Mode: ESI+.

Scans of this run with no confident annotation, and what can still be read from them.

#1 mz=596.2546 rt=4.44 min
s, above 25% of base peak: 126.022 [C2H8NO3S+] / 209.133 [C16H17+] / 227.143 [C16H19O+] / 319.243 [C24H31+] / 337.252 [C24H33O+] / 462.267 | m, 5-25%: 86.097 [C5H12N+] / 95.086 [C7H11+] / 159.117 [C12H15+] / 185.133 [C14H17+] / 199.148 [C15H19+] / 208.065 [C7H14NO4S+] / 227.180 [C17H23+] / 463.270
Result: [M+H]+ of C26H45NO10S2; a weak lead is 3-Sulfocholyltaurine, CC(CCC(=O)NCCS(=O)(=O)O)C1CCC2C3C(O)CC4CC(OS(=O)(=O)O)CCC4(C)C3CC(O)C12C or something close to it.
Ranked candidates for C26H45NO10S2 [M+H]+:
  3-Sulfocholyltaurine, CC(CCC(=O)NCCS(=O)(=O)O)C1CCC2C3C(O)CC4CC(OS(=O)(=O)O)CCC4(C)C3CC(O)C12C (0.26)
  CC(CCC(=O)NCCS(=O)(=O)O)C1CCC2C3C(OS(=O)(=O)O)CC4CC(O)CCC4(C)C3CC(O)C12C (0.13)
  CC(CCC(=O)NCCS(=O)(=O)O)C1CCC2C3C(OS(=O)(=O)O)C(O)C4CC(O)CCC4(C)C3CCC12C (0.06)
  none of these (0.55)

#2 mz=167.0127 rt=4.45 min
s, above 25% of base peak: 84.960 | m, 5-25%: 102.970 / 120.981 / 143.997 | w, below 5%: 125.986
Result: Likely inorganic or metal-containing ion.

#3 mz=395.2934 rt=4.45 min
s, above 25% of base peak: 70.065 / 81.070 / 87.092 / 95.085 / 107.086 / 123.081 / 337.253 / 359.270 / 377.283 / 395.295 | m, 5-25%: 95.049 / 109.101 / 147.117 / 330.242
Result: Precursor loses H2O to 377.283. By mass alone: 147.117 C11H15+, 109.101 C8H13+, 107.086 C8H11+, 95.085 C7H11+, 95.049 C6H7O+, 87.092 C4H11N2+, 81.070 C6H9+, 70.065 C4H8N+. Formula: undetermined. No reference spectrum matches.

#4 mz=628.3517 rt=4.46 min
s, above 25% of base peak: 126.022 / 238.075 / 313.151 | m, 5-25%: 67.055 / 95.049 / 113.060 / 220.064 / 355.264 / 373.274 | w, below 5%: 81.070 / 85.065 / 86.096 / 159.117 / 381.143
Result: By mass alone: 95.049 C6H7O+, 67.055 C5H7+. Formula: undetermined. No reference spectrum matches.

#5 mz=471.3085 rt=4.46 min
s, above 25% of base peak: 471.308 [precursor] | m, 5-25%: 81.070 [C6H9+] / 95.085 [C7H11+] / 109.101 [C8H13+] / 119.086 [C9H11+] / 121.101 [C9H13+] / 133.101 [C10H13+] / 145.101 [C11H13+] / 159.117 [C12H15+] / 381.316 / 382.320 [C25H43NaO+•] / 399.327 / 431.277 [C24H40NaO5+ loss of C3H4] / 453.297 [C27H42NaO4+ loss of H2O]
Result: Ion formula probably C27H44NaO5+.
Ranked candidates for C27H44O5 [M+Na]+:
  C=CCOC(=O)CCC(C)C1CCC2C3C(O)CC4CC(O)CCC4(C)C3CC(O)C12C (0.11)
  none of these (0.89)

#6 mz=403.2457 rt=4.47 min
s, above 25% of base peak: 162.113 / 403.247 [precursor] | m, 5-25%: 81.070 [C6H9+] / 85.029 [C4H5O2+] / 95.086 [C7H11+] / 107.086 [C8H11+] / 109.101 [C8H13+] / 121.102 [C9H13+] / 126.022 / 339.233 [C23H31O2+ loss of CH2O2 + H2O] / 349.215 [C24H29O2+ loss of 3 H2O] / 367.228 [C24H31O3+ loss of 2 H2O] / 385.237 [C24H33O4+ loss of H2O] | w, below 5%: 180.102
Result: Ion formula probably C24H35O5+. This scan alone may not settle the call.
Ranked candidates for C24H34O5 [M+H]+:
  Bufogenin B, CC12CCC(O)CC1CCC1C2CCC2(C)C(c3ccc(=O)oc3)C(O)CC12O (0.06)
  Telocinobufagin, CC12CCC(O)CC1(O)CCC1C2CCC2(C)C(c3ccc(=O)oc3)CCC12O (0.05)
  none of these (0.89)

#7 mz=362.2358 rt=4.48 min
s, above 25% of base peak: 121.101 [C9H13+] / 203.180 [C15H23+] / 221.190 [C15H25O+] / 249.185 [C16H25O2+] / 257.157 [C14H25O2S+] / 285.209 / 345.210 [C18H33O4S+ loss of NH3] | m, 5-25%: 93.070 [C7H9+] / 107.086 [C8H11+] / 133.101 [C10H13+] / 135.117 [C10H15+] / 147.117 [C11H15+] / 239.147 / 299.168 [C16H27O3S+ loss of C2H9NO]
Result: Ion formula probably C18H36NO4S+.

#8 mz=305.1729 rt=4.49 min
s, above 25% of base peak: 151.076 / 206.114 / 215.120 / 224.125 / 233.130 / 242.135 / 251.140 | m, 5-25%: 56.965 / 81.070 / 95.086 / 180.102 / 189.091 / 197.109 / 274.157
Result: Precursor loses 3 H2O to 251.140. By mass alone: 95.086 C7H11+, 81.070 C6H9+. Formula: undetermined. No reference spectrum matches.

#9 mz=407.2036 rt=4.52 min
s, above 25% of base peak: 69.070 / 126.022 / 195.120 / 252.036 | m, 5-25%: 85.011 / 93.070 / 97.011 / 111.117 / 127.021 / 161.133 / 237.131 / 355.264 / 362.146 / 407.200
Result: Precursor loses C2H7N to 362.146. By mass alone: 161.133 C12H17+, 111.117 C8H15+, 93.070 C7H9+, 69.070 C5H9+. Formula: undetermined. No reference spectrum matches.

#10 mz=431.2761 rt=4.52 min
s, above 25% of base peak: 81.070 [C6H9+] / 95.086 [C7H11+] / 107.085 [C8H11+] / 109.101 [C8H13+] / 121.102 [C9H13+] / 145.101 [C11H13+] / 395.295 / 413.307 / 431.276 [precursor] | m, 5-25%: 93.070 [C7H9+] / 99.080 [C6H11O+] / 119.086 [C9H11+] / 173.133 [C13H17+] / 253.195
Result: C24H40NaO5+; most likely C24H40O5 as [M+Na]+. No structure assigned.

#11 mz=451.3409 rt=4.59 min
s, above 25% of base peak: 81.070 [C6H9+] / 95.086 [C7H11+] / 107.086 [C8H11+] / 109.101 [C8H13+] / 145.101 [C11H13+] / 159.117 [C12H15+] / 253.195 / 255.210 / 271.206 / 283.242 / 311.236 / 379.299 [C27H39O+ loss of H8O4] / 381.316 / 397.311 [C27H41O2+ loss of 3 H2O]
Result: C27H47O5+; most likely C27H46O5 as [M+H]+. No structure assigned. Likely class: Steroids and steroid derivatives.

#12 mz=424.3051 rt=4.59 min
s, above 25% of base peak: 335.237 [C24H31O+ loss of H11NO4] / 353.248 [C24H33O2+ loss of H9NO3] / 371.258 [C24H35O3+ loss of 2 H2O + NH3] | m, 5-25%: 95.086 [C7H11+] / 209.133 [C16H17+] / 227.143 [C16H19O+] / 235.148 / 245.154 / 253.158 / 271.169 / 297.185 / 317.226 / 354.251 / 389.270 [C24H37O4+ loss of H2O + NH3]
Result: Tentatively 7-Ketodeoxycholic acid, CC(CCC(=O)O)C1CCC2C3C(=O)CC4CC(O)CCC4(C)C3CC(O)C12C (C24H38O5, [M+NH4]+). Likely class: Steroids and steroid derivatives.
Ranked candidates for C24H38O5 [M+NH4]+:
  7-Ketodeoxycholic acid, CC(CCC(=O)O)C1CCC2C3C(=O)CC4CC(O)CCC4(C)C3CC(O)C12C (0.66)
  none of these (0.34)

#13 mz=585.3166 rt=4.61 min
s, above 25% of base peak: 148.004 | m, 5-25%: 144.102 [C7H14NO2+] / 162.113 [C7H16NO3+] / 316.225 [C18H31NNaO2+] / 401.231 / 424.213 [C20H35NNaO5S+] / 456.239 / 526.246 [C24H41NNaO8S+ loss of C3H9N] / 585.318 [precursor] | w, below 5%: 400.247
Result: Ion formula probably C27H50N2NaO8S+.
Ranked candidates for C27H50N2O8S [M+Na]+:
  C[N+](C)(C)CC(CC(=O)[O-])OC(=O)CCCCCCCC=CCCCCCCCC(=O)NCCS(=O)(=O)O (in silico) (0.15)
  none of these (0.85)

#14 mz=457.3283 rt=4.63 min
s, above 25% of base peak: 162.113 / 457.330 [precursor] | m, 5-25%: 81.070 [C6H9+] / 95.086 [C7H11+] / 105.070 [C8H9+] / 107.086 [C8H11+] / 109.101 [C8H13+] / 119.086 [C9H11+] / 121.101 [C9H13+] / 133.101 [C10H13+] / 135.117 [C10H15+] / 147.117 [C11H15+] / 159.117 [C12H15+] / 187.148 [C14H19+]
Result: Ion formula probably C29H45O4+. This scan alone may not settle the call.

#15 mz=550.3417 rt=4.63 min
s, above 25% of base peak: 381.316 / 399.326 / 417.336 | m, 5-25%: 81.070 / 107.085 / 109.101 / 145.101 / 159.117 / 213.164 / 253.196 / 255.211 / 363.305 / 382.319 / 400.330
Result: C27H52NO8S+; most likely C27H48O8S as [M+NH4]+. No structure assigned.

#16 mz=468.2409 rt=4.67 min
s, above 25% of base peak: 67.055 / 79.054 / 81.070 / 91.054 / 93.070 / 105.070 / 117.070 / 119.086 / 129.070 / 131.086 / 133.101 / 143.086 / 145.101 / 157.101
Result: Candidate ion formulas, none certain: C24H38NO6S+ (100% of fragment height). Under C24H38NO6S+: peaks explained: 157.101 C12H13+, 145.101 C11H13+, 143.086 C11H11+, 133.101 C10H13+, 131.086 C10H11+, 129.070 C10H9+, 119.086 C9H11+, 117.070 C9H9+, 105.070 C8H9+, 93.070 C7H9+, 91.054 C7H7+, 81.070 C6H9+, 79.054 C6H7+, 67.055 C5H7+. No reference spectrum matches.

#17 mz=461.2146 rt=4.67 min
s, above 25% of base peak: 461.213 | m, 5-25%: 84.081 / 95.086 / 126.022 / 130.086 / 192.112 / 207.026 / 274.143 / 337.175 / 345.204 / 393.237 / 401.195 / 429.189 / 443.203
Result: Precursor loses H2O to 443.203, CH4O to 429.189, C2H4O2 to 401.195. By mass alone: 95.086 C7H11+, 84.081 C5H10N+. Candidate ion formulas, none certain: C24H28F3N4O2+ (95% of fragment height). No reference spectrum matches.

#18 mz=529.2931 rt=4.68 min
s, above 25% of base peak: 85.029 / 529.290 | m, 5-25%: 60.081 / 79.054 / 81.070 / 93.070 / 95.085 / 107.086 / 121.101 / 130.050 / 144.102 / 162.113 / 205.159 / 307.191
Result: By mass alone: 162.113 C7H16NO3+, 144.102 C7H14NO2+, 130.050 C5H8NO3+, 121.101 C9H13+, 107.086 C8H11+, 95.085 C7H11+, 93.070 C7H9+, 85.029 C4H5O2+, 81.070 C6H9+, 79.054 C6H7+, 60.081 C3H10N+. Candidate ion formulas, none certain: C26H45N2O7S+ (100% of fragment height). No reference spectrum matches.

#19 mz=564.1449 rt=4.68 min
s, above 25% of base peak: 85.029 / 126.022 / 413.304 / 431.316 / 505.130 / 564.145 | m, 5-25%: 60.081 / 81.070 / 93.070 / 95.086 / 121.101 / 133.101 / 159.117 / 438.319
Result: By mass alone: 159.117 C12H15+, 133.101 C10H13+, 121.101 C9H13+, 95.086 C7H11+, 93.070 C7H9+, 85.029 C4H5O2+, 81.070 C6H9+, 60.081 C3H10N+. Formula: undetermined. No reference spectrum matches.

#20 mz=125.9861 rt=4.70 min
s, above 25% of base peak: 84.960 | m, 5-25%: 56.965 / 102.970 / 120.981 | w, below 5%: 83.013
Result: Likely calcium adduct ion: CaC3H4NO2+.

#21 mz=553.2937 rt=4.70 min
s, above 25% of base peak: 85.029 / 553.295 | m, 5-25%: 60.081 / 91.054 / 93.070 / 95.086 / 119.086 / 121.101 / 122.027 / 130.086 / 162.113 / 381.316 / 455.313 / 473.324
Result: By mass alone: 162.113 C7H16NO3+, 121.101 C9H13+, 119.086 C9H11+, 95.086 C7H11+, 93.070 C7H9+, 91.054 C7H7+, 85.029 C4H5O2+, 60.081 C3H10N+. Candidate ion formulas, none certain: C28H45N2O7S+ (100% of fragment height). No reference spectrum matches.

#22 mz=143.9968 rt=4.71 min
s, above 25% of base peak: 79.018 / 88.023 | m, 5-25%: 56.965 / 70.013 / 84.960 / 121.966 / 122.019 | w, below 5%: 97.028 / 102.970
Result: Likely inorganic or metal-containing ion. This scan alone may not settle the call.

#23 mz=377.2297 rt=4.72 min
s, above 25% of base peak: 377.230 [precursor] | m, 5-25%: 81.070 [C6H9+] / 95.086 [C7H11+] / 121.101 [C9H13+] / 126.022 / 263.200 [C17H27O2+] / 333.203 [C18H30NaO4+ loss of C2H4O] / 359.222 | w, below 5%: 67.054 [C5H7+] / 79.055 [C6H7+] / 83.086 [C6H11+] / 93.070 [C7H9+] / 109.102 [C8H13+] / 135.117 [C10H15+]
Result: Ion formula probably C20H34NaO5+. This scan alone may not settle the call.
Ranked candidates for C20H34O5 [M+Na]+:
  dinoprost, CCCCCC(O)C=CC1C(O)CC(O)C1CC=CCCCC(=O)O (0.16)
  alprostadil, CCCCCC(O)C=CC1C(O)CC(=O)C1CCCCCCC(=O)O (0.07)
  PGD1, CCCCCC(O)C=CC1C(=O)CC(O)C1CCCCCCC(=O)O (0.05)
  none of these (0.72)

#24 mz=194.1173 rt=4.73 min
s, above 25% of base peak: 135.044 [C8H7O2+ loss of C3H9N] / 194.118 [precursor] | m, 5-25%: 58.066 [C3H8N+] | w, below 5%: 89.060 / 107.049 [C7H7O+ loss of C4H9NO] / 136.047
Result: Tentatively (4-carboxyphenyl)methyl-trimethylazanium, C[N+](C)(C)Cc1ccc(C(=O)O)cc1 (C11H16NO2, [M]+).
Ranked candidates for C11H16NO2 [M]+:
  (4-carboxyphenyl)methyl-trimethylazanium, C[N+](C)(C)Cc1ccc(C(=O)O)cc1 (0.58)
  (3-carboxyphenyl)methyl-trimethylazanium, C[N+](C)(C)Cc1cccc(C(=O)O)c1 (0.06)
  none of these (0.36)

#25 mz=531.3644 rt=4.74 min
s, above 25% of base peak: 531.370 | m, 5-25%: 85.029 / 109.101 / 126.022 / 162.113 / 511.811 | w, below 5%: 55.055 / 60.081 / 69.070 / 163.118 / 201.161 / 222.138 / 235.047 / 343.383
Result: By mass alone: 109.101 C8H13+, 85.029 C4H5O2+, 69.070 C5H9+, 60.081 C3H10N+, 55.055 C4H7+. Candidate ion formulas, none certain: C27H51N2O8+ (72% of fragment height). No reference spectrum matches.

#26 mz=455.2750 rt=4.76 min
s, above 25% of base peak: 123.055 [C6H7N2O+] / 253.082 [C11H13N2O5+] / 255.098 [C11H15N2O5+] / 256.081 [C11H14NO6+] | m, 5-25%: 124.039 [C6H6NO2+] / 205.061 [C10H9N2O3+] / 254.064 / 437.264 [C23H37N2O6+ loss of H2O] | w, below 5%: 95.085 / 107.086 / 141.066 / 147.117 / 256.102 / 438.256
Result: Ion formula probably C23H39N2O7+.

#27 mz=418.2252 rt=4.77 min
s, above 25% of base peak: 81.070 [C6H9+] / 95.086 [C7H11+] / 109.101 [C8H13+] / 121.101 [C9H13+] / 126.022 [C2H8NO3S+] / 145.101 [C11H13+] / 159.117 [C12H15+] / 275.200 [C18H27O2+] / 381.315 | m, 5-25%: 93.070 [C7H9+] / 107.086 [C8H11+] / 119.086 [C9H11+] / 122.027 [C3H8NO2S+] / 382.319
Result: Ion formula probably C20H36NO6S+.

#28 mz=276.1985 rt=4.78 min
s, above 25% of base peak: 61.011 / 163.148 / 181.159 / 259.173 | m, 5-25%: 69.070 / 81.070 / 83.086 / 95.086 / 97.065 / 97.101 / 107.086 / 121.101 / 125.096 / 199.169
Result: Precursor loses NH3 to 259.173. Candidate ion formulas, none certain: C14H30NO2S+ (100% of fragment height). Top candidate: [M+H]+ of C14H29NO2S. Under C14H30NO2S+: peaks explained: 259.173 C14H27O2S+, 199.169 C12H23O2+, 181.159 C12H21O+, 163.148 C12H19+, 125.096 C8H13O+, 121.101 C9H13+, 107.086 C8H11+, 97.101 C7H13+, 97.065 C6H9O+, 95.086 C7H11+, 83.086 C6H11+, 81.070 C6H9+, 69.070 C5H9+, 61.011 C2H5S+. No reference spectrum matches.

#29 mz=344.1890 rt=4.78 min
s, above 25% of base peak: 77.006 [C2H5OS+] / 94.032 [C2H8NOS+] | m, 5-25%: 81.070 [C6H9+] / 93.070 [C7H9+] / 95.086 [C7H11+] / 107.086 [C8H11+] / 155.143 [C10H19O+] / 219.139 [C14H19O2+] / 222.185 [C14H24NO+] / 223.170 [C14H23O2+] / 239.146 [C14H23OS+] / 344.191 [precursor] | w, below 5%: 71.086 [C5H11+] / 187.037
Result: C17H30NO4S+; most likely C17H29NO4S as [M+H]+. No structure assigned. This scan alone may not settle the call.
